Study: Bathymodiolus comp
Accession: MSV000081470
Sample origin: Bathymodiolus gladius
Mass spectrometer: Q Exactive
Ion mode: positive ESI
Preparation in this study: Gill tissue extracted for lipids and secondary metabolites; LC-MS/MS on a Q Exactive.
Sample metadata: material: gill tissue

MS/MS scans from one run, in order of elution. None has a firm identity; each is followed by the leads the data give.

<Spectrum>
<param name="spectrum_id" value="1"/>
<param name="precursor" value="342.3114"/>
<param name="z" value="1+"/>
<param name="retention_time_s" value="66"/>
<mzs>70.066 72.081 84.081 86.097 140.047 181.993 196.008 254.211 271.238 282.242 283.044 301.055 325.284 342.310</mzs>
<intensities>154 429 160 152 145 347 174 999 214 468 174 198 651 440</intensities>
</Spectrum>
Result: Likely formula C19H39N3O2 ([M+H]+, ion C19H40N3O2+).

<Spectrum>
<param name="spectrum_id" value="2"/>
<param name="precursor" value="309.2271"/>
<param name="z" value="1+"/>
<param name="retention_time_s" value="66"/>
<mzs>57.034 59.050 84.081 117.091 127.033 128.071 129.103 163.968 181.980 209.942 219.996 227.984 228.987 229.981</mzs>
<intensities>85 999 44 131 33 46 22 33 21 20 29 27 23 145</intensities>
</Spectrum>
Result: Likely formula C15H32O6 ([M+H]+, ion C15H33O6+). This scan alone may not settle the call.
Peak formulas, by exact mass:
- 117.091 = C6H13O2+
- 59.050 = C3H7O+
- 57.034 = C3H5O+

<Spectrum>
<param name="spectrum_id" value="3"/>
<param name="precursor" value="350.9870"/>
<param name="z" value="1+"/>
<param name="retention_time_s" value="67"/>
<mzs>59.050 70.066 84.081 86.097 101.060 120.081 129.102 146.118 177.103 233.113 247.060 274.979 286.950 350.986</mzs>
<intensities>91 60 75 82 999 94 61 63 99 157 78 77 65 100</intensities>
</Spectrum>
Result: Low-mass fragments fit 146.118 C7H16NO2+, 129.102 C6H13N2O+, 120.081 C8H10N+, 101.060 C5H9O2+, 86.097 C5H12N+, 84.081 C5H10N+, 70.066 C4H8N+.
